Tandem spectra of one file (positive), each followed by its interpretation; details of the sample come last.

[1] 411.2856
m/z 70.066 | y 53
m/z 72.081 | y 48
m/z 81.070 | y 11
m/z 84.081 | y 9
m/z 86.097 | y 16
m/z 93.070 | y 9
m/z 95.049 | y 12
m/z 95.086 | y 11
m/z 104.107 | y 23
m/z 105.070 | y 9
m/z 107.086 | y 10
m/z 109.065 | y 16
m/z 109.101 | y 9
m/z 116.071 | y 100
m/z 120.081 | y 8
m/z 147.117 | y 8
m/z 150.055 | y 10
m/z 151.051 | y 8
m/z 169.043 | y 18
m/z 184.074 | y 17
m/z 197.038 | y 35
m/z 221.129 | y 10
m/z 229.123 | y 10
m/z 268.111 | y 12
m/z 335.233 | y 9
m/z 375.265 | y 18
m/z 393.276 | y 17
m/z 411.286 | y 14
Likely formula C22H38N2O5 ([M+H]+, ion C22H39N2O5+). This scan alone may not settle the call. tR 2.5 min.
Assigned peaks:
  70.066 = C4H8N+
  72.081 = C4H10N+
  81.070 = C6H9+
  84.081 = C5H10N+
  86.097 = C5H12N+
  93.070 = C7H9+
  95.049 = C6H7O+
  95.086 = C7H11+
  104.107 = C5H14NO+
  105.070 = C8H9+
  107.086 = C8H11+
  109.065 = C7H9O+
  109.101 = C8H13+
  116.071 = C5H10NO2+
  120.081 = C8H10N+
  147.117 = C11H15+
  150.055 = C8H8NO2+
  151.051 = C7H7N2O2+
  184.074 = C9H12O4+•
  221.129 = C12H17N2O2+
  335.233 = C19H31N2O3+
  375.265 = C22H35N2O3+
  393.276 = C22H37N2O4+
  411.286 = C22H39N2O5+ precursor

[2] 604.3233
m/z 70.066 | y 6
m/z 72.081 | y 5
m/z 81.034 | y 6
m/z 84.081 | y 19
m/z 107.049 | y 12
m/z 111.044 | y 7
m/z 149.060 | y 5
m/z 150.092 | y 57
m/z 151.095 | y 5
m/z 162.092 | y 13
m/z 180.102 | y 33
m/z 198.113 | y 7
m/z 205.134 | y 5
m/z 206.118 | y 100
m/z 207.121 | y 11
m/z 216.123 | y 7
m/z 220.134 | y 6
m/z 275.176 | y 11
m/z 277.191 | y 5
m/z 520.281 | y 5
Tentative composition C31H46N3O9+. tR 2.5 min.
Possible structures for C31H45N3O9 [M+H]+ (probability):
  O=C(CCc1ccc(O)cc1)NCCCN(CCCCNCC(=O)C(O)C(O)C(O)CO)C(=O)CCc1ccc(O)cc1 (in silico): 0.14
  not listed: 0.86
Assigned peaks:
  70.066 = C4H8N+
  72.081 = C4H10N+
  81.034 = C5H5O+
  84.081 = C5H10N+
  107.049 = C7H7O+
  111.044 = C6H7O2+
  149.060 = C9H9O2+
  150.092 = C9H12NO+
  162.092 = C10H12NO+
  180.102 = C10H14NO2+
  198.113 = C10H16NO3+
  205.134 = C12H17N2O+
  206.118 = C12H16NO2+
  216.123 = C10H18NO4+
  220.134 = C13H18NO2+
  275.176 = C16H23N2O2+
  277.191 = C16H25N2O2+
  520.281 = C30H38N3O5+

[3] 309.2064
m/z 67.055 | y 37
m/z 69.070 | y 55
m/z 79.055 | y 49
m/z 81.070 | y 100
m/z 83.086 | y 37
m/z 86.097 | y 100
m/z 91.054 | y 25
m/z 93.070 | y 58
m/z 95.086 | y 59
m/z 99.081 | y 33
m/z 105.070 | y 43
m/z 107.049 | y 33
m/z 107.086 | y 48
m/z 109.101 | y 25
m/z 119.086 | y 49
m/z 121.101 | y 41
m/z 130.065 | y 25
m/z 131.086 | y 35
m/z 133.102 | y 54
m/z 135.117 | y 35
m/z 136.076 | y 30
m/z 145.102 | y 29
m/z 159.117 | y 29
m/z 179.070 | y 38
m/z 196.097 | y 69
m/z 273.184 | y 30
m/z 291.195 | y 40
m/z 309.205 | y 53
Neutral losses: H2O to 291.195, 2 H2O to 273.184. Fragments with one fitting formula: 159.117 C12H15+, 145.102 C11H13+, 135.117 C10H15+, 133.102 C10H13+, 131.086 C10H11+, 130.065 C9H8N+, 119.086 C9H11+, 109.101 C8H13+, 107.086 C8H11+, 107.049 C7H7O+, 105.070 C8H9+, 99.081 C6H11O+, 95.086 C7H11+, 93.070 C7H9+, 91.054 C7H7+, 86.097 C5H12N+, 83.086 C6H11+, 81.070 C6H9+, 79.055 C6H7+, 69.070 C5H9+, 67.055 C5H7+. Possible markers: 130.065 (indole methylene), 91.054 (benzyl or tropylium), 86.097 (leucine or isoleucine immonium). tR 2.5 min.

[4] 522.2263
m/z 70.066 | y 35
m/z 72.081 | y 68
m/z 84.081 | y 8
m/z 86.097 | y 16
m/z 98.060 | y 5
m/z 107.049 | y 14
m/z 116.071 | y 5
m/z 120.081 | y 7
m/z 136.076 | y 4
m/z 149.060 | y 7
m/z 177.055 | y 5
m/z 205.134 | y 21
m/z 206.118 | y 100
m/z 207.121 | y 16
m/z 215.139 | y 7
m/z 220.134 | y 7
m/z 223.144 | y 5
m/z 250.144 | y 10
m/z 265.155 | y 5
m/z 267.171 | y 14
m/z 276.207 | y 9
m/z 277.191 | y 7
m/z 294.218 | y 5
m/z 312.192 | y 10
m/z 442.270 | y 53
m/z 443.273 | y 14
Neutral losses: SO3 to 442.270. Fragments with one fitting formula: 120.081 C8H10N+, 116.071 C5H10NO2+, 107.049 C7H7O+, 86.097 C5H12N+, 84.081 C5H10N+, 72.081 C4H10N+, 70.066 C4H8N+. Possible markers: 86.097 (leucine or isoleucine immonium), 70.066 (proline immonium). tR 2.5 min.

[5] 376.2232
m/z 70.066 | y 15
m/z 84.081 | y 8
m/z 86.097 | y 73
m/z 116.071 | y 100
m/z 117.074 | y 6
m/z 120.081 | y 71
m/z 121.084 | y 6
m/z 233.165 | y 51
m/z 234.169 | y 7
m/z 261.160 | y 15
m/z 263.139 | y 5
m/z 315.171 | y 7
Tentatively Leu-Phe-Pro, CC(C)CC(N)C(=O)NC(Cc1ccccc1)C(=O)N1CCCC1C(=O)O or a related isomer (C20H29N3O4, [M+H]+). tR 2.5 min.
Possible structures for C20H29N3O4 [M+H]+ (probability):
  Leu-Phe-Pro, CC(C)CC(N)C(=O)NC(Cc1ccccc1)C(=O)N1CCCC1C(=O)O: 0.07
  Ile-Phe-Pro, CCC(C)C(N)C(=O)NC(Cc1ccccc1)C(=O)N1CCCC1C(=O)O: 0.03
  not listed: 0.90
Assigned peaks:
  70.066 = C4H8N+
  84.081 = C5H10N+
  86.097 = C5H12N+
  116.071 = C5H10NO2+
  120.081 = C8H10N+
  233.165 = C14H21N2O+
  261.160 = C15H21N2O2+
  263.139 = C14H19N2O3+
  315.171 = C18H23N2O3+

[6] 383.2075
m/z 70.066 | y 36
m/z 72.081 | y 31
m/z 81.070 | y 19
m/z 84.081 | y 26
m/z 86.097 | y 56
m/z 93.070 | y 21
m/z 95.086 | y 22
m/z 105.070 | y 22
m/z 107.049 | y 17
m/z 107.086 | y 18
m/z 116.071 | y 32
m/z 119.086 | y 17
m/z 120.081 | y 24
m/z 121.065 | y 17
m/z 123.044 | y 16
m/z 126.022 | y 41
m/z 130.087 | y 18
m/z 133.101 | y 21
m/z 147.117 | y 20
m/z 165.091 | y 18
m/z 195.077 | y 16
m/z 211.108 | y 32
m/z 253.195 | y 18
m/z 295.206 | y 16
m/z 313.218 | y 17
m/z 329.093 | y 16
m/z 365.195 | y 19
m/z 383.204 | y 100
Fragments with one fitting formula: 165.091 C10H13O2+, 147.117 C11H15+, 133.101 C10H13+, 130.087 C6H12NO2+, 123.044 C7H7O2+, 121.065 C8H9O+, 120.081 C8H10N+, 119.086 C9H11+, 116.071 C5H10NO2+, 107.086 C8H11+, 107.049 C7H7O+, 105.070 C8H9+, 95.086 C7H11+, 93.070 C7H9+, 86.097 C5H12N+, 84.081 C5H10N+, 81.070 C6H9+, 72.081 C4H10N+, 70.066 C4H8N+. Possible markers: 120.081 (phenylalanine immonium), 86.097 (leucine or isoleucine immonium), 84.081 (lysine or pipecolate immonium). tR 2.5 min.

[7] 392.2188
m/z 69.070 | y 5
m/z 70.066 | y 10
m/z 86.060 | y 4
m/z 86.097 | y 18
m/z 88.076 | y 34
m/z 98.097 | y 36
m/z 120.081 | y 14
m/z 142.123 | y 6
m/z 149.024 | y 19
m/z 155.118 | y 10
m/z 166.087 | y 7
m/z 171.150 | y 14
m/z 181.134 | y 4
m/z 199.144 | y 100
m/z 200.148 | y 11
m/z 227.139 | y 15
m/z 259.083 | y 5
Tentative composition C20H30N3O5+. tR 2.5 min.
Assigned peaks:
  69.070 = C5H9+
  70.066 = C4H8N+
  86.060 = C4H8NO+
  86.097 = C5H12N+
  88.076 = C4H10NO+
  98.097 = C6H12N+
  120.081 = C8H10N+
  142.123 = C8H16NO+
  149.024 = C8H5O3+
  155.118 = C8H15N2O+
  166.087 = C9H12NO2+
  171.150 = C9H19N2O+
  181.134 = C10H17N2O+
  199.144 = C10H19N2O2+
  227.139 = C11H19N2O3+

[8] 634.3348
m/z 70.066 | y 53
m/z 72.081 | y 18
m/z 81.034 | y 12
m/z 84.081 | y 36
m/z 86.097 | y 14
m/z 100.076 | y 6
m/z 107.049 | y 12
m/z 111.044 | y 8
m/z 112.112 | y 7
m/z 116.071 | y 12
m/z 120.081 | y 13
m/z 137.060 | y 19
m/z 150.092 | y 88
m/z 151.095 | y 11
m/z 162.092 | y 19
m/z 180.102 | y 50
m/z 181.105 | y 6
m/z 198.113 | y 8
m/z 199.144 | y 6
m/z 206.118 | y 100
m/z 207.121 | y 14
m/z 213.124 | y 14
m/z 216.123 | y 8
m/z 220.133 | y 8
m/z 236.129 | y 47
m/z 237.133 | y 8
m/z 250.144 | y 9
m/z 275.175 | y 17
Tentative formulas, best first: C32H48N3O10+ 0.09. Fragments with one fitting formula: 150.092 C9H12NO+, 137.060 C8H9O2+, 120.081 C8H10N+, 116.071 C5H10NO2+, 112.112 C7H14N+, 111.044 C6H7O2+, 107.049 C7H7O+, 100.076 C5H10NO+, 86.097 C5H12N+, 84.081 C5H10N+, 81.034 C5H5O+, 72.081 C4H10N+, 70.066 C4H8N+. Possible markers: 84.081 (lysine or pipecolate immonium), 70.066 (proline immonium). tR 2.5 min.

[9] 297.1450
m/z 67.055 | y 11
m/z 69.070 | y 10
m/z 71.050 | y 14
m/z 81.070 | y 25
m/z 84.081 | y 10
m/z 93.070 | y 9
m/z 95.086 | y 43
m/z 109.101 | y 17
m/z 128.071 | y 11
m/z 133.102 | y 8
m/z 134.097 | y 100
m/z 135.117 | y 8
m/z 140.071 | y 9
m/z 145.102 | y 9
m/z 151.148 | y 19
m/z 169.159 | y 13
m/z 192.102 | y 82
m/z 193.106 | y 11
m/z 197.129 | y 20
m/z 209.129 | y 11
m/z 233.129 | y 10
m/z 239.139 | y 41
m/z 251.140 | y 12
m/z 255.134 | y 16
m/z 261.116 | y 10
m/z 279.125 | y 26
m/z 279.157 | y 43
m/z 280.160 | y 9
Likely formula C14H20N2O5 ([M+H]+, ion C14H21N2O5+). Class: Carboxylic acids and derivatives. This scan alone may not settle the call. tR 2.5 min.
Possible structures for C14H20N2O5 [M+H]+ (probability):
  CC(=O)NC(CCCCn1cccc1C(=O)CO)C(=O)O (in silico): 0.09
  CC(=O)NC(CCCCn1c(C=O)ccc1CO)C(=O)O (in silico): 0.03
  not listed: 0.88
Assigned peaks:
  67.055 = C5H7+
  69.070 = C5H9+
  71.050 = C4H7O+
  81.070 = C6H9+
  84.081 = C5H10N+
  93.070 = C7H9+
  95.086 = C7H11+
  109.101 = C8H13+
  128.071 = C6H10NO2+
  133.102 = C10H13+
  134.097 = C9H12N+
  135.117 = C10H15+
  140.071 = C7H10NO2+
  145.102 = C11H13+
  151.148 = C11H19+
  169.159 = C11H21O+
  192.102 = C11H14NO2+
  197.129 = C10H17N2O2+
  209.129 = C11H17N2O2+
  233.129 = C13H17N2O2+
  239.139 = C12H19N2O3+
  251.140 = C13H19N2O3+
  255.134 = C12H19N2O4+

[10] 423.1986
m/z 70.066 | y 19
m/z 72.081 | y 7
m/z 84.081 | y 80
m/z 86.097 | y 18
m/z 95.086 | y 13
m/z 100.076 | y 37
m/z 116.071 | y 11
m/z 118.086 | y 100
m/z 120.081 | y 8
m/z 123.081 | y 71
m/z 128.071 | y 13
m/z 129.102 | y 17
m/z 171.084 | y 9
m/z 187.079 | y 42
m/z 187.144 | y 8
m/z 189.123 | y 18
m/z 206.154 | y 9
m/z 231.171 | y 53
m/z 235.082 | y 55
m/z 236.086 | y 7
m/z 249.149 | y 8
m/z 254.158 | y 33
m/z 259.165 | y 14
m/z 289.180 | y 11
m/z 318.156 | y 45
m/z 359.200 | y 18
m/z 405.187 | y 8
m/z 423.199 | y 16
Likely formula C18H34N2O5S2 ([M+H]+, ion C18H35N2O5S2+). Class: Carboxylic acids and derivatives. This scan alone may not settle the call. tR 2.6 min.
Assigned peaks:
  70.066 = C4H8N+
  72.081 = C4H10N+
  84.081 = C5H10N+
  86.097 = C5H12N+
  95.086 = C7H11+
  100.076 = C5H10NO+
  116.071 = C5H10NO2+
  118.086 = C5H12NO2+
  120.081 = C8H10N+
  123.081 = C8H11O+
  128.071 = C6H10NO2+
  129.102 = C6H13N2O+
  171.084 = C9H15OS+
  187.079 = C9H15O2S+
  187.144 = C9H19N2O2+
  189.123 = C8H17N2O3+
  206.154 = C13H20NO+
  231.171 = C11H23N2O3+
  235.082 = C10H19O2S2+
  249.149 = C15H21O3+
  254.158 = C14H24NOS+
  259.165 = C12H23N2O4+
  318.156 = C15H28NO2S2+
  359.200 = C17H31N2O4S+
  405.187 = C18H33N2O4S2+
  423.199 = C18H35N2O5S2+ precursor

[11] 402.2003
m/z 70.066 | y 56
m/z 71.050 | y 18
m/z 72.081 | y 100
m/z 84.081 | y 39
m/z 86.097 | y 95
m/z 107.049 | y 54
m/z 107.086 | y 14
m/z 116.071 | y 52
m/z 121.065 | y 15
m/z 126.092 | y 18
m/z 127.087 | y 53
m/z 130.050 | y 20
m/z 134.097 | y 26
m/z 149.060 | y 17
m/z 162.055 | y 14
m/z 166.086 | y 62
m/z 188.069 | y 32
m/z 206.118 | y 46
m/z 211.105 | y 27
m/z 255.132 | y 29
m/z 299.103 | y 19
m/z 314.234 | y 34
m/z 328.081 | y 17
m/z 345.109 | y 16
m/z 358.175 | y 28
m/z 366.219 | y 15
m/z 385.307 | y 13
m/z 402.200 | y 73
Likely formula C19H29N3O5 ([M+Na]+, ion C19H29N3NaO5+). This scan alone may not settle the call. tR 2.6 min.
Possible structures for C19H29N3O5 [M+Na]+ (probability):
  Thr-Ile-Phe, CCC(C)C(NC(=O)C(N)C(C)O)C(=O)NC(Cc1ccccc1)C(=O)O: 0.10
  not listed: 0.90
Assigned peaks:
  70.066 = C4H8N+
  71.050 = C4H7O+
  72.081 = C4H10N+
  84.081 = C5H10N+
  86.097 = C5H12N+
  107.049 = C7H7O+
  107.086 = C8H11+
  116.071 = C5H10NO2+
  121.065 = C8H9O+
  126.092 = C7H12NO+
  127.087 = C6H11N2O+
  130.050 = C5H8NO3+
  134.097 = C9H12N+
  149.060 = C9H9O2+
  162.055 = C9H8NO2+
  166.086 = C9H12NO2+
  188.069 = C9H11NNaO2+
  206.118 = C12H16NO2+
  211.105 = C8H16N2NaO3+
  255.132 = C10H20N2NaO4+
  402.200 = C19H29N3NaO5+ precursor

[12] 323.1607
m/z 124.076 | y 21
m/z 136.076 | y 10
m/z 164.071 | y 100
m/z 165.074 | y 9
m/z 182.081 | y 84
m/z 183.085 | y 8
Tentative composition C16H23N2O5+. tR 2.6 min.
Assigned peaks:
  124.076 = C7H10NO+
  136.076 = C8H10NO+
  164.071 = C9H10NO2+
  182.081 = C9H12NO3+

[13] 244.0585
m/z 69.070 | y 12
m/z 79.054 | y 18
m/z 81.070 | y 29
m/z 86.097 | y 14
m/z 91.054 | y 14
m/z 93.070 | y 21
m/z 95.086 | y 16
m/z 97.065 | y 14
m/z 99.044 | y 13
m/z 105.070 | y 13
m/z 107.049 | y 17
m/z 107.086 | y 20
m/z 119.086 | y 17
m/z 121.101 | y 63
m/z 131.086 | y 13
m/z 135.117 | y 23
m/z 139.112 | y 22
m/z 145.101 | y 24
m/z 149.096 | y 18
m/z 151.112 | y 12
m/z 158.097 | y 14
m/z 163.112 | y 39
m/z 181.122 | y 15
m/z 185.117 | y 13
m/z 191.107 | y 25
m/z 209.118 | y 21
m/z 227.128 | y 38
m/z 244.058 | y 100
The ion is C11H11NNaO4+. Another ion of the same compound would help confirm this. Some main peaks are unassigned, so the spectrum may be mixed. tR 2.6 min.

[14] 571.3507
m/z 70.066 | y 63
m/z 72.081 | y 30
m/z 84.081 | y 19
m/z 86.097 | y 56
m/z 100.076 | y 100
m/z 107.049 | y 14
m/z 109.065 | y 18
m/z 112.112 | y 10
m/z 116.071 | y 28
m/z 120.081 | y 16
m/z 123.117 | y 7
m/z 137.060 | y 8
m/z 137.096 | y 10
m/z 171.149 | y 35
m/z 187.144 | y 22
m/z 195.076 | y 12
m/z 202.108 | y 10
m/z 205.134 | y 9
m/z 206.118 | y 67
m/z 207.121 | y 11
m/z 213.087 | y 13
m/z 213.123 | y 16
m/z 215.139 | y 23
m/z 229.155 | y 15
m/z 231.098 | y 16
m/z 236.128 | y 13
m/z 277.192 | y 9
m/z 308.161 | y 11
Tentative formulas, best first: C29H52N2O7P+ 0.11. Fragments with one fitting formula: 171.149 C9H19N2O+, 137.096 C9H13O+, 137.060 C8H9O2+, 123.117 C9H15+, 120.081 C8H10N+, 116.071 C5H10NO2+, 112.112 C7H14N+, 109.065 C7H9O+, 107.049 C7H7O+, 100.076 C5H10NO+, 86.097 C5H12N+, 84.081 C5H10N+, 72.081 C4H10N+, 70.066 C4H8N+. Possible markers: 120.081 (phenylalanine immonium), 86.097 (leucine or isoleucine immonium), 84.081 (lysine or pipecolate immonium). tR 2.6 min.

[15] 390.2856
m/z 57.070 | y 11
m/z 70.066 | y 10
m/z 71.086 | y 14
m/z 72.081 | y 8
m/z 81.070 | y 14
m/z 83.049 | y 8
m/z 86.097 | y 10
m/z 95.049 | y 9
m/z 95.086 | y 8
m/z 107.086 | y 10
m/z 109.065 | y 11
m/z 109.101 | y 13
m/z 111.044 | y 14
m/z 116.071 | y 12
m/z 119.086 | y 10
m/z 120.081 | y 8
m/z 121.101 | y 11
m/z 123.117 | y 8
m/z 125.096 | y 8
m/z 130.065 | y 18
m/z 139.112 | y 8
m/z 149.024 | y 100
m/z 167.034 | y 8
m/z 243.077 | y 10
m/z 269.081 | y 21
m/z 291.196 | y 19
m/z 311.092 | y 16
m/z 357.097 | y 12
Tentative composition C20H40NO6+. tR 2.6 min.
Assigned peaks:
  57.070 = C4H9+
  70.066 = C4H8N+
  71.086 = C5H11+
  72.081 = C4H10N+
  81.070 = C6H9+
  83.049 = C5H7O+
  86.097 = C5H12N+
  95.049 = C6H7O+
  95.086 = C7H11+
  107.086 = C8H11+
  109.065 = C7H9O+
  109.101 = C8H13+
  111.044 = C6H7O2+
  116.071 = C5H10NO2+
  119.086 = C9H11+
  120.081 = C8H10N+
  123.117 = C9H15+
  125.096 = C8H13O+
  130.065 = C9H8N+
  139.112 = C9H15O+
  149.024 = C8H5O3+
  167.034 = C8H7O4+
  291.196 = C18H27O3+

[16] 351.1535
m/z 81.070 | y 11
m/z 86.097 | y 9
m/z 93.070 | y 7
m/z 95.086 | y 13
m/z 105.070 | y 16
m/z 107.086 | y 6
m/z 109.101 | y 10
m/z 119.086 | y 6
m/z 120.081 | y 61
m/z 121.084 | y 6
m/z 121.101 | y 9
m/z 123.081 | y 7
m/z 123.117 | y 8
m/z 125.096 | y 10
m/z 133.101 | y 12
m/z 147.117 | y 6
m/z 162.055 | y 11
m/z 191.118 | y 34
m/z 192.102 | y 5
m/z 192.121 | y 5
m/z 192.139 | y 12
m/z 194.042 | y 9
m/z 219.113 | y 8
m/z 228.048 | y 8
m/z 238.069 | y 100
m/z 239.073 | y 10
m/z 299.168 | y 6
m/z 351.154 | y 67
Likely formula C15H24N2O6 ([M+Na]+, ion C15H24N2NaO6+). Another ion of the same compound would help confirm this. tR 2.6 min.
Assigned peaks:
  81.070 = C6H9+
  86.097 = C5H12N+
  93.070 = C7H9+
  95.086 = C7H11+
  105.070 = C8H9+
  107.086 = C8H11+
  109.101 = C8H13+
  119.086 = C9H11+
  120.081 = C8H10N+
  123.081 = C8H11O+
  123.117 = C9H15+
  125.096 = C8H13O+
  133.101 = C10H13+
  147.117 = C11H15+
  162.055 = C9H8NO2+
  191.118 = C11H15N2O+
  192.102 = C11H14NO2+
  192.139 = C12H18NO+
  194.042 = C7H9NNaO4+
  219.113 = C12H15N2O2+
  228.048 = C7H11NNaO6+
  238.069 = C9H13NNaO5+
  351.154 = C15H24N2NaO6+ precursor

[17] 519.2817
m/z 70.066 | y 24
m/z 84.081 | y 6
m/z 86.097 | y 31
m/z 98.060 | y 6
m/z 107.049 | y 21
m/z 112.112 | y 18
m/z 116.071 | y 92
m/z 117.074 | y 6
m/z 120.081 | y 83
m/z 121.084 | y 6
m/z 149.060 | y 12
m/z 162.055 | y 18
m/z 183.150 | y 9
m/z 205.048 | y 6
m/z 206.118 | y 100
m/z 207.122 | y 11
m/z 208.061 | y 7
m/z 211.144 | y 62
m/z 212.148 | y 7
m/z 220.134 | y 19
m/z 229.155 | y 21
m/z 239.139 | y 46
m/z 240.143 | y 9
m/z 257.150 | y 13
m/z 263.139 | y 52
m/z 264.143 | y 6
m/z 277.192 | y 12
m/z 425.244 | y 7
Likely formula C26H38N4O7 ([M+H]+, ion C26H39N4O7+). Class: Carboxylic acids and derivatives. tR 2.6 min.
Assigned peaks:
  70.066 = C4H8N+
  84.081 = C5H10N+
  86.097 = C5H12N+
  98.060 = C5H8NO+
  107.049 = C7H7O+
  112.112 = C7H14N+
  116.071 = C5H10NO2+
  120.081 = C8H10N+
  149.060 = C9H9O2+
  162.055 = C9H8NO2+
  183.150 = C10H19N2O+
  206.118 = C12H16NO2+
  208.061 = C10H10NO4+
  211.144 = C11H19N2O2+
  220.134 = C13H18NO2+
  229.155 = C11H21N2O3+
  239.139 = C12H19N2O3+
  257.150 = C12H21N2O4+
  263.139 = C14H19N2O3+
  277.192 = C16H25N2O2+
  425.244 = C25H33N2O4+

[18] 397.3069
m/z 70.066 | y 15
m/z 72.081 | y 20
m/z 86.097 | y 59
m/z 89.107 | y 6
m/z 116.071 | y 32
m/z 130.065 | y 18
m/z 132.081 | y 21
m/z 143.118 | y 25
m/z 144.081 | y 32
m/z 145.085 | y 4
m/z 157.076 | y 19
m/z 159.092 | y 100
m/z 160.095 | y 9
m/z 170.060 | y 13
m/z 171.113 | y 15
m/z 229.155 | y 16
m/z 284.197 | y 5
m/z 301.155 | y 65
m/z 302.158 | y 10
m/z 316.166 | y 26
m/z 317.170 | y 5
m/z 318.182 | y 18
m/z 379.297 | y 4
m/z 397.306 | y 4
Likely formula C22H40N2O4 ([M+H]+, ion C22H41N2O4+). This scan alone may not settle the call. tR 2.7 min.
Assigned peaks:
  70.066 = C4H8N+
  72.081 = C4H10N+
  86.097 = C5H12N+
  89.107 = C4H13N2+
  116.071 = C5H10NO2+
  130.065 = C9H8N+
  132.081 = C9H10N+
  143.118 = C7H15N2O+
  144.081 = C10H10N+
  157.076 = C10H9N2+
  159.092 = C10H11N2+
  170.060 = C11H8NO+
  171.113 = C8H15N2O2+
  229.155 = C11H21N2O3+
  379.297 = C22H39N2O3+
  397.306 = C22H41N2O4+ precursor

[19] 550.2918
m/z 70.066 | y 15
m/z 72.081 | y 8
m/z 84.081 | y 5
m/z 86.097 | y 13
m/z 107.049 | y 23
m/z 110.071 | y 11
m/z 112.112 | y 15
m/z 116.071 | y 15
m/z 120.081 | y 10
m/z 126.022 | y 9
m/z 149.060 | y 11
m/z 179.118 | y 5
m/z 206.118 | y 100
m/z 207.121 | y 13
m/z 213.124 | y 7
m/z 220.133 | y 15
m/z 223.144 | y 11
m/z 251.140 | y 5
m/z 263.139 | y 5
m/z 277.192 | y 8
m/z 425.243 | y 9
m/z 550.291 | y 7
Tentative formulas, best first: C31H40N3O6+ 0.32. Fragments with one fitting formula: 120.081 C8H10N+, 116.071 C5H10NO2+, 112.112 C7H14N+, 110.071 C5H8N3+, 107.049 C7H7O+, 86.097 C5H12N+, 72.081 C4H10N+, 70.066 C4H8N+. tR 2.7 min.

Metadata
Sample origin: Mus musculus
Instrument: Q Exactive
Method: C18 positive mode DDA Q Exactive
Material: feces
Study: Maternal Infant Mouse Antibiotics
Accession: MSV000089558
